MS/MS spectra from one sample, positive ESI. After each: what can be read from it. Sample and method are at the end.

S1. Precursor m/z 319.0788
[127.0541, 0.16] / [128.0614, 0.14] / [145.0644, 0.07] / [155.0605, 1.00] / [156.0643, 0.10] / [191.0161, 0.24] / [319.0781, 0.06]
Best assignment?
Ion formula probably C20H15O2S+. Some main peaks are unassigned, so the spectrum may be mixed. It comes off at 15.7 min.

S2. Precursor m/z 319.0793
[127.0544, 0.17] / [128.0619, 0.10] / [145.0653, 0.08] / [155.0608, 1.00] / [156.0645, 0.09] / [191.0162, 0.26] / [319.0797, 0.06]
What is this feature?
Ion formula probably C20H15O2S+. Some main peaks are unassigned, so the spectrum may be mixed. It comes off at 15.8 min.

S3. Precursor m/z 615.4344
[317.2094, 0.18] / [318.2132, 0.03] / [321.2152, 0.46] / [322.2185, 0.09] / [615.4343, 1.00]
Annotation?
C34H60N2NaO6+; most likely C34H60N2O6 as [M+Na]+. No structure assigned. Another ion of the same compound would help confirm this. It comes off at 17.9 min.
Peaks:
321.2152 = C16H30N2NaO3+
615.4343 = C34H60N2NaO6+ (precursor)

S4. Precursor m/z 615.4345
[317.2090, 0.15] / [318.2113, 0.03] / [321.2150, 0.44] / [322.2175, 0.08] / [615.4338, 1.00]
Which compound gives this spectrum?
C34H60N2NaO6+; most likely C34H60N2O6 as [M+Na]+. No structure assigned. Another ion of the same compound would help confirm this. It comes off at 17.9 min.
Peaks:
321.2150 = C16H30N2NaO3+
615.4338 = C34H60N2NaO6+ (precursor)

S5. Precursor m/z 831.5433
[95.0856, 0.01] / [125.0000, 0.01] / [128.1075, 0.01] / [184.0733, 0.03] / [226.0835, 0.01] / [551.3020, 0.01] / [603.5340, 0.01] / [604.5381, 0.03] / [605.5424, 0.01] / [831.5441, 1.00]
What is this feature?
Low-mass fragments fit 128.1075 C7H14NO+, 95.0856 C7H11+. No confident formula. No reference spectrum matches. It comes off at 18.9 min.

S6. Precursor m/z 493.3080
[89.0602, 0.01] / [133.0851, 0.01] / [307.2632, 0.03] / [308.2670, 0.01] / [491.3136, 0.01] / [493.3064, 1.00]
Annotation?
Ion formula probably C30H41N2O4+. A better scan would help confirm this. It comes off at 19.0 min.
Peaks:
307.2632 = C20H35O2+ loss of C10H6N2O2
493.3064 = C30H41N2O4+ (precursor)

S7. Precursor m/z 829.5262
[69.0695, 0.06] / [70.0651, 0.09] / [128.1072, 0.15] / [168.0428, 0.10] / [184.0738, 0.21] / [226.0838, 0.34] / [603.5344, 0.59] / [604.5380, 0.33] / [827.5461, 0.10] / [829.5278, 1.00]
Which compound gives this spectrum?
Low-mass fragments fit 128.1072 C7H14NO+, 70.0651 C4H8N+, 69.0695 C5H9+. No confident formula. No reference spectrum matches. It comes off at 19.4 min.

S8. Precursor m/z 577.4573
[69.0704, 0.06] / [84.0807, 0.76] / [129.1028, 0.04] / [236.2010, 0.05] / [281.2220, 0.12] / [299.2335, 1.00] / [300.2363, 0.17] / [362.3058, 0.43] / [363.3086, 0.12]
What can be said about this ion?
Formula candidates: C34H61N2O5+ (85% of fragment height). Assuming C34H61N2O5+: fragment formulas: 362.3058 C23H40NO2+, 299.2335 C16H31N2O3+, 281.2220 C16H29N2O2+, 236.2010 C15H26NO+, 129.1028 C6H13N2O+, 84.0807 C5H10N+, 69.0704 C5H9+. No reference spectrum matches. It comes off at 19.6 min.

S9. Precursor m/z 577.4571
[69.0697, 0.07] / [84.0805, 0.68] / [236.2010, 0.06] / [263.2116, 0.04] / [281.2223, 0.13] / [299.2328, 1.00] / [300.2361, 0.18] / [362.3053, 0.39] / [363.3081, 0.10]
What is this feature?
Low-mass fragments fit 84.0805 C5H10N+, 69.0697 C5H9+. No confident formula. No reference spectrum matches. It comes off at 19.6 min.

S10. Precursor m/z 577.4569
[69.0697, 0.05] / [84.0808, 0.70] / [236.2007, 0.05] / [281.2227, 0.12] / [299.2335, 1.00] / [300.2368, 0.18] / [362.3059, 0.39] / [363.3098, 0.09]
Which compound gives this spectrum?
Formula candidates: C34H61N2O5+ (87% of fragment height). Top candidate: [M+H]+ of C34H60N2O5. Assuming C34H61N2O5+: fragment formulas: 362.3059 C23H40NO2+, 299.2335 C16H31N2O3+, 281.2227 C16H29N2O2+, 236.2007 C15H26NO+, 84.0808 C5H10N+, 69.0697 C5H9+. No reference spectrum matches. It comes off at 19.7 min.

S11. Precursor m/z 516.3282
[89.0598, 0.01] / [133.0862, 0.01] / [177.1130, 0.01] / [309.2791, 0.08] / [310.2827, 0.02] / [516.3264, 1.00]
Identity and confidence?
Low-mass fragments fit 133.0862 C6H13O3+, 89.0598 C4H9O2+. No confident formula. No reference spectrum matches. It comes off at 20.0 min.

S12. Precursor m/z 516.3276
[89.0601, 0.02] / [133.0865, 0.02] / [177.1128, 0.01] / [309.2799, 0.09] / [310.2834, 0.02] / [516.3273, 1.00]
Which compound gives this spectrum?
Low-mass fragments fit 133.0865 C6H13O3+, 89.0601 C4H9O2+. No confident formula. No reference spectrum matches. It comes off at 20.0 min.

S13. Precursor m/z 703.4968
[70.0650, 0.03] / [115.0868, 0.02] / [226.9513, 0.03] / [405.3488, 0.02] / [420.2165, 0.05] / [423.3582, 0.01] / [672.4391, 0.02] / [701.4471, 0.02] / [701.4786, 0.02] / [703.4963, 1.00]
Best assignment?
Low-mass fragments fit 115.0868 C5H11N2O+, 70.0650 C4H8N+. No confident formula. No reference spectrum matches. It comes off at 21.1 min.

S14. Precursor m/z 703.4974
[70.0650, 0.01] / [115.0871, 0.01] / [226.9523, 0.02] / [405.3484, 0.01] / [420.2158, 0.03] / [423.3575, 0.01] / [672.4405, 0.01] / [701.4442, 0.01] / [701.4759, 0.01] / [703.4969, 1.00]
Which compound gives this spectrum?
Low-mass fragments fit 115.0871 C5H11N2O+, 70.0650 C4H8N+. No confident formula. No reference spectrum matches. It comes off at 21.1 min.

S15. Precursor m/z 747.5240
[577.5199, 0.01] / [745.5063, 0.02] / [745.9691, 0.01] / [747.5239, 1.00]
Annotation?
The ion is C38H76NaO12+. Another ion of the same compound would help confirm this. It comes off at 21.1 min.

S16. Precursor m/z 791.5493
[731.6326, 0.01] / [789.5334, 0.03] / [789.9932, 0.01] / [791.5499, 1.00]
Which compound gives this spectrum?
The ion is C40H80NaO13+. Another ion of the same compound would help confirm this. It comes off at 21.1 min.

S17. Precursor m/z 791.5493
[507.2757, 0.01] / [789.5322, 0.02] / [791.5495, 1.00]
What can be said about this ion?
Ion formula probably C40H80NaO13+. Another ion of the same compound would help confirm this. It comes off at 21.1 min.

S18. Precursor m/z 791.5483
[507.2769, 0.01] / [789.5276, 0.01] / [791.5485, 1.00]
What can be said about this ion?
Ion formula probably C40H80NaO13+. Another ion of the same compound would help confirm this. It comes off at 21.2 min.

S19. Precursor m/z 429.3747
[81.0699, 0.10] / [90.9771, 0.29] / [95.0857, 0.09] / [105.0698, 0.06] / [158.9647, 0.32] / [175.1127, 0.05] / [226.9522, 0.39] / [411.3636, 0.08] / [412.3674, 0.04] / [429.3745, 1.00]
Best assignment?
Ion formula probably C29H49O2+. It comes off at 22.0 min.

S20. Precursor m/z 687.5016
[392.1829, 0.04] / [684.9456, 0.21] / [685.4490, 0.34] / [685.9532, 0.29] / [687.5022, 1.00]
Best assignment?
Reads as inorganic or metal-containing ion. It comes off at 22.3 min.

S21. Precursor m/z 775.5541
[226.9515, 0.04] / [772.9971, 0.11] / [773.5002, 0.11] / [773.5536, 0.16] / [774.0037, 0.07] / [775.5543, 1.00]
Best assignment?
Ion formula probably C40H80NaO12+. Another ion of the same compound would help confirm this. It comes off at 22.4 min.

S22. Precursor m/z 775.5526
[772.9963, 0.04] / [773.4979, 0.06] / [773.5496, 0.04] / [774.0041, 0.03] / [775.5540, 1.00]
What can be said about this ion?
Ion formula probably C40H80NaO12+. Another ion of the same compound would help confirm this. It comes off at 22.5 min.

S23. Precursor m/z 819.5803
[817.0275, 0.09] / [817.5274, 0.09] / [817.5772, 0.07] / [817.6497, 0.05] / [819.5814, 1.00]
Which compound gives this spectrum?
Ion formula probably C42H84NaO13+. Another ion of the same compound would help confirm this. It comes off at 22.5 min.

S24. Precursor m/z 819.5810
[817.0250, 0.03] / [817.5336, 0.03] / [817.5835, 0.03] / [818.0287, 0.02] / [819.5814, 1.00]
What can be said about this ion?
Ion formula probably C42H84NaO13+. Another ion of the same compound would help confirm this. It comes off at 22.5 min.

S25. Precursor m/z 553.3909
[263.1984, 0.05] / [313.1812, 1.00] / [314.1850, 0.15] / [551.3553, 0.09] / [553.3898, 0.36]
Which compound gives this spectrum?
C30H58NaO5S+; most likely C30H58O5S as [M+Na]+. No structure assigned. It comes off at 22.6 min.
Possible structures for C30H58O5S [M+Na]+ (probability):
0.37 Didodecyl 3,3'-sulphinylbispropionate, CCCCCCCCCCCCOC(=O)CC[S+]([O-])CCC(=O)OCCCCCCCCCCCC
0.63 something else
Peaks:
263.1984 = C15H28NaO2+
313.1812 = C15H30NaO3S+
553.3898 = C30H58NaO5S+ (precursor)

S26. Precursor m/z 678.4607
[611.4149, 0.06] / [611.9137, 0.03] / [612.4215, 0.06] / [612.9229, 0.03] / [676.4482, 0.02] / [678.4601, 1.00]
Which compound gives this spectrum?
Ion formula probably C39H60N5O5+. A better scan would help confirm this. It comes off at 23.2 min.
Peaks:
611.4149 = C35H55N4O5+ loss of C4H5N
612.4215 = C35H56N4O5+•
678.4601 = C39H60N5O5+ (precursor)

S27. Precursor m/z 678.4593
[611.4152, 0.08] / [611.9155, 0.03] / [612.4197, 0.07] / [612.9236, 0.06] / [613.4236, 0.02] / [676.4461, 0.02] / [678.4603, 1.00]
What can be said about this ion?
Ion formula probably C39H60N5O5+. A better scan would help confirm this. It comes off at 23.3 min.

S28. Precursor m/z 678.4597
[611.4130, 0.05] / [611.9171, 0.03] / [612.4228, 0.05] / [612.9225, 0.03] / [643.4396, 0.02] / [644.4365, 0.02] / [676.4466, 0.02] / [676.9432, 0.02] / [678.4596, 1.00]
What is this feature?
Ion formula probably C39H60N5O5+. A better scan would help confirm this. It comes off at 23.3 min.

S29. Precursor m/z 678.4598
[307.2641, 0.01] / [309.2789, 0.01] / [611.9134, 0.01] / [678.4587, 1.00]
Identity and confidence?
Ion formula probably C39H60N5O5+. A better scan would help confirm this. It comes off at 23.4 min.
Peaks:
307.2641 = C20H35O2+
309.2789 = C20H37O2+
678.4587 = C39H60N5O5+ (precursor)

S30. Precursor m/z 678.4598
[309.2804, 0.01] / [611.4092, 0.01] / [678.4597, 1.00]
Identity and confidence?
Ion formula probably C39H60N5O5+. A better scan would help confirm this. It comes off at 23.4 min.
Peaks:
309.2804 = C20H37O2+
678.4597 = C39H60N5O5+ (precursor)

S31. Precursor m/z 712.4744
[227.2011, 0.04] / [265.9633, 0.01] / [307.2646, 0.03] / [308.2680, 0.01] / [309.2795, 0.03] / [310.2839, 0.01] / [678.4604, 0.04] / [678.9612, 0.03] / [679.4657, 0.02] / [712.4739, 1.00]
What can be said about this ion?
No confident formula. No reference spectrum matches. It comes off at 24.1 min.

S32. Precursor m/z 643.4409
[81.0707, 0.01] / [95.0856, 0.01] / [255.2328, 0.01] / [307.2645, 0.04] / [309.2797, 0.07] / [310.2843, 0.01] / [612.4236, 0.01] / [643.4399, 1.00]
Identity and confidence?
Low-mass fragments fit 95.0856 C7H11+, 81.0707 C6H9+. No confident formula. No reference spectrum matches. It comes off at 24.7 min.

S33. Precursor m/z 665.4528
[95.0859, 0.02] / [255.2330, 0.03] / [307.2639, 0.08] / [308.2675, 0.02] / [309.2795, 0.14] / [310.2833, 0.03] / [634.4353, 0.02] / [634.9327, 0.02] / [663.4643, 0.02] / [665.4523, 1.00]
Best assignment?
Low-mass fragments fit 95.0859 C7H11+. No confident formula. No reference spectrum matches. It comes off at 24.8 min.

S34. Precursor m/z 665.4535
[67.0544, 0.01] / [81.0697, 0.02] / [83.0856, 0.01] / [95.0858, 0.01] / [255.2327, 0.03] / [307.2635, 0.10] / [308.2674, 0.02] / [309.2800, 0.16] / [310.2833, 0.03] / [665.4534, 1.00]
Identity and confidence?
Low-mass fragments fit 95.0858 C7H11+, 83.0856 C6H11+, 81.0697 C6H9+, 67.0544 C5H7+. No confident formula. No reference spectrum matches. It comes off at 24.8 min.

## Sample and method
Listed for the study as a whole: Alphaproteobacteria, Gammaproteobacteria, Epsilonproteobacteria, Rubrobacteridae
Acquired on: maXis
Sample metadata: material: bacterial cells; extract: acetone extract of biomass; method: C18 reversed phase, positive ESI, maXis QToF
Title: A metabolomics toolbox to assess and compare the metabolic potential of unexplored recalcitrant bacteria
Keywords: recalcitrant bacteria, marine bacteria, soil bacteria, novel bacteria species
Accession: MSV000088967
